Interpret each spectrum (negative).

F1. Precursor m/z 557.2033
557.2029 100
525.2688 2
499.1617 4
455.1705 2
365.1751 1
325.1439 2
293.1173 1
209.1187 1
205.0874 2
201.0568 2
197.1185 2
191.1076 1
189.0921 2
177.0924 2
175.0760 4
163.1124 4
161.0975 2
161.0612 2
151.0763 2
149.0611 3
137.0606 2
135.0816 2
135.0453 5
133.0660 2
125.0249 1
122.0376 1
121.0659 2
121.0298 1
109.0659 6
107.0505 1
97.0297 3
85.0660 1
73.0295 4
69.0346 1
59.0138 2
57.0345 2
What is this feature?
Tentative composition C29H33O11-. Estimated probability 0.84. Energy setting: 27.5.
Peak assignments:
- 57.0345 = C3H5O-
- 59.0138 = C2H3O2-
- 69.0346 = C4H5O-
- 73.0295 = C3H5O2-
- 85.0660 = C5H9O-
- 97.0297 = C5H5O2-
- 107.0505 = C7H7O-
- 109.0659 = C7H9O-
- 121.0298 = C7H5O2-
- 121.0659 = C8H9O-
- 122.0376 = C7H6O2-•
- 125.0249 = C6H5O3-
- 133.0660 = C9H9O-
- 135.0453 = C8H7O2-
- 135.0816 = C9H11O-
- 137.0606 = C8H9O2-
- 149.0611 = C9H9O2-
- 151.0763 = C9H11O2-
- 161.0612 = C10H9O2-
- 161.0975 = C11H13O-
- 163.1124 = C11H15O-
- 175.0760 = C11H11O2-
- 177.0924 = C11H13O2-
- 189.0921 = C12H13O2-
- 191.1076 = C12H15O2-
- 197.1185 = C11H17O3-
- 201.0568 = C12H9O3-
- 205.0874 = C12H13O3-
- 209.1187 = C12H17O3-
- 455.1705 = C25H27O8-
- 499.1617 = C26H27O10-
- 557.2029 = C29H33O11- precursor

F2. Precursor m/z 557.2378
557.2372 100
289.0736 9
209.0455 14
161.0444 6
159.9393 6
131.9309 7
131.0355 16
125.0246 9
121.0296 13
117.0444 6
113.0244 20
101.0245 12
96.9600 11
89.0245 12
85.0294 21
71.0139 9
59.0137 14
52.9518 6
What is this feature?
Tentative composition C30H37O10-. The call may need more than this one scan. Estimated probability 0.55. Energy setting: 27.5.
Peak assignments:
- 59.0137 = C2H3O2-
- 71.0139 = C3H3O2-
- 85.0294 = C4H5O2-
- 89.0245 = C3H5O3-
- 101.0245 = C4H5O3-
- 113.0244 = C5H5O3-
- 121.0296 = C7H5O2-
- 125.0246 = C6H5O3-
- 131.0355 = C5H7O4-
- 209.0455 = C10H9O5-
- 557.2372 = C30H37O10- precursor
Ranked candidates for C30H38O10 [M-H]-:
- COc1cc(CC(CO)C(CO)Cc2ccc(OC(CO)C(O)c3ccc(O)c(OC)c3)c(OC)c2)ccc1O 15%
- not listed 85%

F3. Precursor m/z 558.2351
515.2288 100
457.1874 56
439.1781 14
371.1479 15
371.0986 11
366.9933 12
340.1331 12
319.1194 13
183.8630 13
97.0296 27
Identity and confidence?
Candidate ion formulas, none certain: C29H36NO10- 0.89. The first would be C29H37NO10 as [M-H]-. If C29H36NO10-: fragment formulas: 515.2288 C28H35O9-, 457.1874 C25H29O8-, 439.1781 C25H27O7-, 371.0986 C16H19O10-, 319.1194 C17H19O6-, 97.0296 C5H5O2-. Energy setting: 27.5.

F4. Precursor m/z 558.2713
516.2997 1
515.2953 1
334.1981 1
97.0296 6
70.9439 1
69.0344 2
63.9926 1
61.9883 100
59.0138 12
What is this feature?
Candidate ion formulas, none certain: C30H40NO9- 0.87. If C30H40NO9-: fragment formulas: 97.0296 C5H5O2-, 59.0138 C2H3O2-. Energy setting: 27.5.

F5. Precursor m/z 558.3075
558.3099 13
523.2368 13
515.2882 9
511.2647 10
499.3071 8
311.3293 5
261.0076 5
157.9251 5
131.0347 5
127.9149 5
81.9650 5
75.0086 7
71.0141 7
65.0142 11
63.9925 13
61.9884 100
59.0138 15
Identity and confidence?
Candidate ion formulas, none certain: C31H44NO8- 0.69. If C31H44NO8-: assigned ions: 499.3071 C30H43O6-, 131.0347 C5H7O4-, 75.0086 C2H3O3-, 71.0141 C3H3O2-, 59.0138 C2H3O2-. Energy setting: 27.5.

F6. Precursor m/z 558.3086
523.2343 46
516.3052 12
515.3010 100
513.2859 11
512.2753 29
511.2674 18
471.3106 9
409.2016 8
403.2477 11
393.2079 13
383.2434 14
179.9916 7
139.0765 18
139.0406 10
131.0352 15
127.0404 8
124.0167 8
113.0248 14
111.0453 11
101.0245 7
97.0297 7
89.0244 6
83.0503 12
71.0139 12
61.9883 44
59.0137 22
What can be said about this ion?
By mass alone: 139.0406 C7H7O3-, 131.0352 C5H7O4-, 127.0404 C6H7O3-, 113.0248 C5H5O3-, 111.0453 C6H7O2-, 101.0245 C4H5O3-, 97.0297 C5H5O2-, 89.0244 C3H5O3-, 83.0503 C5H7O-, 71.0139 C3H3O2-, 59.0137 C2H3O2-. Energy setting: 27.5.

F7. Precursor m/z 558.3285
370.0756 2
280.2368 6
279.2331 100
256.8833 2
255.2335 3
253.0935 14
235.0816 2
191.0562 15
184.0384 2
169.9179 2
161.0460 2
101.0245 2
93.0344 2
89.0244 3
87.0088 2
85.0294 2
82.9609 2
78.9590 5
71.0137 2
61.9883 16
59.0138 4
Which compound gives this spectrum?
Candidate ion formulas, none certain: C28H48NO10- 0.87. If C28H48NO10-: fragment formulas: 279.2331 C18H31O2-, 253.0935 C9H17O8-, 191.0562 C7H11O6-. Energy setting: 27.5.

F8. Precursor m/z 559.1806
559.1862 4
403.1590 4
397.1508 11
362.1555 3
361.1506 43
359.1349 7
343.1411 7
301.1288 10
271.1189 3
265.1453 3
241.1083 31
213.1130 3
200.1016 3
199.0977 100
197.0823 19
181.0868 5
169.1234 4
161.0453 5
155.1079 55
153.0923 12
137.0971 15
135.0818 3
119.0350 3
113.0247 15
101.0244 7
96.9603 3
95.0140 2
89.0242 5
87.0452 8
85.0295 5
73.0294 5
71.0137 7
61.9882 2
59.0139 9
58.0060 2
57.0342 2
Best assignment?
Candidate ion formulas, none certain: C28H31O12- 0.27. By mass alone: 155.1079 C9H15O2-, 137.0971 C9H13O-, 113.0247 C5H5O3-, 101.0244 C4H5O3-, 89.0242 C3H5O3-, 87.0452 C4H7O2-, 85.0295 C4H5O2-, 71.0137 C3H3O2-, 59.0139 C2H3O2-. Energy setting: 27.5.

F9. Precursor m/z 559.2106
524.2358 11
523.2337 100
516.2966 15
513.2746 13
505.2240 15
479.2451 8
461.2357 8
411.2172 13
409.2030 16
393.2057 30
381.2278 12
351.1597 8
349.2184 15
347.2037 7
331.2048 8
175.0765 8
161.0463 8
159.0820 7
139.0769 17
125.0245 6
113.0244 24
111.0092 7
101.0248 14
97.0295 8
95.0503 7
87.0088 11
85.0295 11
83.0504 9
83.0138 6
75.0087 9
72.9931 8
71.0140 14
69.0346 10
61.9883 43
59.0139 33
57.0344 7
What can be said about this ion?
Tentative composition C30H36ClO8-. Estimated probability 0.83. Energy setting: 27.5.
Peak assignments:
- 57.0344 = C3H5O-
- 59.0139 = C2H3O2-
- 69.0346 = C4H5O-
- 71.0140 = C3H3O2-
- 72.9931 = C2HO3-
- 75.0087 = C2H3O3-
- 83.0138 = C4H3O2-
- 83.0504 = C5H7O-
- 85.0295 = C4H5O2-
- 87.0088 = C3H3O3-
- 95.0503 = C6H7O-
- 97.0295 = C5H5O2-
- 101.0248 = C4H5O3-
- 111.0092 = C5H3O3-
- 113.0244 = C5H5O3-
- 125.0245 = C6H5O3-
- 139.0769 = C8H11O2-
- 159.0820 = C11H11O-
- 161.0463 = C6H9O5-
- 175.0765 = C11H11O2-
- 349.2184 = C24H29O2-
- 409.2030 = C25H29O5-
- 411.2172 = C25H31O5-
- 479.2451 = C29H35O6-
- 505.2240 = C30H33O7-
- 523.2337 = C30H35O8-

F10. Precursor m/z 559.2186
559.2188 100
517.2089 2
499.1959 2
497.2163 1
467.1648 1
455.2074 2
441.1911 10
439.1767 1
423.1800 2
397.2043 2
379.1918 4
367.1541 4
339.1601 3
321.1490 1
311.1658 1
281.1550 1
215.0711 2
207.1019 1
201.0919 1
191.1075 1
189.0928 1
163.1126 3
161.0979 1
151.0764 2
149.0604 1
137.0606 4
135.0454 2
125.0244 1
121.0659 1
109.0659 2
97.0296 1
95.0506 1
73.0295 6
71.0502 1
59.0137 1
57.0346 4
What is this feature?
Ion formula C29H35O11-; adduct and structure open. Estimated probability 1.00. Energy setting: 27.5.
Peak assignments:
- 57.0346 = C3H5O-
- 59.0137 = C2H3O2-
- 71.0502 = C4H7O-
- 73.0295 = C3H5O2-
- 95.0506 = C6H7O-
- 97.0296 = C5H5O2-
- 109.0659 = C7H9O-
- 121.0659 = C8H9O-
- 125.0244 = C6H5O3-
- 135.0454 = C8H7O2-
- 137.0606 = C8H9O2-
- 149.0604 = C9H9O2-
- 151.0764 = C9H11O2-
- 161.0979 = C11H13O-
- 163.1126 = C11H15O-
- 189.0928 = C12H13O2-
- 191.1075 = C12H15O2-
- 201.0919 = C13H13O2-
- 215.0711 = C13H11O3-
- 281.1550 = C19H21O2-
- 311.1658 = C20H23O3-
- 339.1601 = C21H23O4-
- 379.1918 = C24H27O4-
- 439.1767 = C25H27O7-
- 455.2074 = C26H31O7-
- 517.2089 = C27H33O10-
- 559.2188 = C29H35O11- precursor

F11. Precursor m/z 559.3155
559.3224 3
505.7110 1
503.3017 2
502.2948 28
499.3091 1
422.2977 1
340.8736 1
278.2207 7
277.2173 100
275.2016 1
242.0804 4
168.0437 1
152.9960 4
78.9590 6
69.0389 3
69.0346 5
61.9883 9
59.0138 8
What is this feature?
By mass alone: 69.0346 C4H5O-, 59.0138 C2H3O2-. Energy setting: 27.5.

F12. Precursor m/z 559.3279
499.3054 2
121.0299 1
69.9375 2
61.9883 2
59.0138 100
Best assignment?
Likely formula C32H48O8 ([M-H]-, ion C32H47O8-). Estimated probability 0.75. Energy setting: 27.5.
Peak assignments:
- 59.0138 = C2H3O2-
Ranked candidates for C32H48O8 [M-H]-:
- Dihydrocucurbitacin b, CC(=O)OC(C)(C)CCC(=O)C(C)(O)C1C(O)CC2(C)C3CC=C4C(CC(O)C(=O)C4(C)C)C3(C)C(=O)CC12C 21%
- Cucurbitacin c, CC(=O)OC(C)(C)C=CC(=O)C(C)(O)C1C(O)CC2(C)C3CC=C4C(CCC(O)C4(C)C)C3(CO)C(=O)CC12C 4%
- not listed 75%

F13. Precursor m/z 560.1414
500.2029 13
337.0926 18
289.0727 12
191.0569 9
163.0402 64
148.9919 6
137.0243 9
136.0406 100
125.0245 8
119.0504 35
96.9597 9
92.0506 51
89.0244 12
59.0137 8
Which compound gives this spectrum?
Candidate ion formulas, none certain: C26H26NO13- 0.88; C18H32N3O13P2- 0.08. The first would be C26H27NO13 as [M-H]-. If C26H26NO13-: peaks explained: 337.0926 C16H17O8-, 289.0727 C15H13O6-, 191.0569 C7H11O6-, 163.0402 C9H7O3-, 137.0243 C7H5O3-, 136.0406 C7H6NO2-, 125.0245 C6H5O3-, 119.0504 C8H7O-, 92.0506 C6H6N-, 89.0244 C3H5O3-, 59.0137 C2H3O2-. Energy setting: 27.5.

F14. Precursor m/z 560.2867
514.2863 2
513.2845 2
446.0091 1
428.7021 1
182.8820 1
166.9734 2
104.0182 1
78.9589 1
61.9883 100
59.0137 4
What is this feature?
Tentative composition C30H42NO9-. Estimated probability 0.84. Energy setting: 27.5.
Peak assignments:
- 59.0137 = C2H3O2-

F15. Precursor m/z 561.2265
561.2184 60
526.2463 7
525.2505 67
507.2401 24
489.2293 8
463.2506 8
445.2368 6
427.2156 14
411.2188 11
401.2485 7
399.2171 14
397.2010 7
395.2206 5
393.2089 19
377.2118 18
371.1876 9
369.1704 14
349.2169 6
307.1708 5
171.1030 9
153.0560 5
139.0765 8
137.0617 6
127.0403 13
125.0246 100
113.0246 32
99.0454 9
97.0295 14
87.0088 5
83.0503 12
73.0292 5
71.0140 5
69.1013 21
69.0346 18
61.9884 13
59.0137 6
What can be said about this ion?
Neutral losses: HCl to 525.2505. By mass alone: 171.1030 C9H15O3-, 127.0403 C6H7O3-, 125.0246 C6H5O3-, 113.0246 C5H5O3-, 99.0454 C5H7O2-, 97.0295 C5H5O2-, 87.0088 C3H3O3-, 83.0503 C5H7O-, 71.0140 C3H3O2-, 69.0346 C4H5O-, 59.0137 C2H3O2-. Energy setting: 27.5.

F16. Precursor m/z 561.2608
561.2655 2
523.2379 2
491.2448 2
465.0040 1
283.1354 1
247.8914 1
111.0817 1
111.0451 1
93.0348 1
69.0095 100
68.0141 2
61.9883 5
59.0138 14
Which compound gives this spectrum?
Candidate ion formulas, none certain: C32H37N2O7- 0.73. The first would be C32H38N2O7 as [M-H]-. If C32H37N2O7-: main product ions: 69.0095 C2HN2O-, 59.0138 C2H3O2-. Energy setting: 27.5.

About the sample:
Organism listed for the study: Schisandra chinensis
Acquired on: Q Exactive
Study: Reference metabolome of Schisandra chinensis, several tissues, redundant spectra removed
